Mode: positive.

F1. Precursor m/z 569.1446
strong (10-100%): m/z 285.075 [C16H13O5+]; 551.133 [C32H23O9+ (loss of H2O)]; 430.104 [C25H18O7+•]; 429.097; 569.144 [C32H25O10+ (precursor)]; 283.096 [C17H15O4+]
weak (0-10%): m/z 135.044 [C8H7O2+]; 417.098
ID: Best ion formula, uncertain: C32H25O10+. Estimated probability 0.85. It comes off at 12.5 min.

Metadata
Source: Sorghum bicolor
Instrument: Orbitrap Fusion
Preparation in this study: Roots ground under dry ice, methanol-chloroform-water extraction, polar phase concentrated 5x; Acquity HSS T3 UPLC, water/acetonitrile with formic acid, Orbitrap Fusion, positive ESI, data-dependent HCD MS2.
This injection: material: root; method: HSS T3 reversed-phase LC, positive ESI, Orbitrap Fusion; strain: accession PI29
Study: Sorghum Root Metabolomics
